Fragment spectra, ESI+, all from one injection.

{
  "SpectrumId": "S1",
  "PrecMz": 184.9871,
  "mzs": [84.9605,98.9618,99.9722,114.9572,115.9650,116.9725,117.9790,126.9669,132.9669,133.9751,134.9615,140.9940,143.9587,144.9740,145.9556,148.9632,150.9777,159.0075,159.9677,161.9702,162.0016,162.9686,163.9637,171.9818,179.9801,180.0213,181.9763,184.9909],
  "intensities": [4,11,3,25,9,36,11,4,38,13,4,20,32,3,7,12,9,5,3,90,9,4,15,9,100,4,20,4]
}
Reads as inorganic or metal-containing ion. Eluted at 598 s.

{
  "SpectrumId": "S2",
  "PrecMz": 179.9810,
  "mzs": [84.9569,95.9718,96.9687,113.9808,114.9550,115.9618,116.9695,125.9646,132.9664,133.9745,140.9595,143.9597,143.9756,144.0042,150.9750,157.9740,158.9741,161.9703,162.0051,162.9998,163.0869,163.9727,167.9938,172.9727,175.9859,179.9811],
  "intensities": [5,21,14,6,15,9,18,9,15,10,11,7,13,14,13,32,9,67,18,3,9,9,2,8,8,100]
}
Neutral losses: H2O to 161.9703, HCl to 144.0042, CH2O2 to 133.9745. Eluted at 599 s.

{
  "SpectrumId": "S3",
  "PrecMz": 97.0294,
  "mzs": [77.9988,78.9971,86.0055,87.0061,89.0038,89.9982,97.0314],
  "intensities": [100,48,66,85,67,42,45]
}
Best ion formula, uncertain: C5H5O2+. This scan alone may not settle the call. Eluted at 600 s.

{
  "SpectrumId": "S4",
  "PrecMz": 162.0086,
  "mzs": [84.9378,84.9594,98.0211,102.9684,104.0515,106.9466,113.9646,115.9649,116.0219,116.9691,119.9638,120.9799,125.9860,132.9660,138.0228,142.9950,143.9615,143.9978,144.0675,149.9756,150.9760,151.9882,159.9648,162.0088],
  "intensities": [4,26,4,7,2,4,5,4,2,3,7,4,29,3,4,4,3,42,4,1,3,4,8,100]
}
Reads as inorganic or metal-containing ion. Eluted at 600 s.

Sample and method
Sample origin: Homo sapiens
Mass spectrometer: maXis
This injection: clinical group: healthy; method: C18 reverse phase, ESI positive, maXis; extract: ethanol-water 1:1; material: facial skin swab
Project: Shiseido skin samples
Accession: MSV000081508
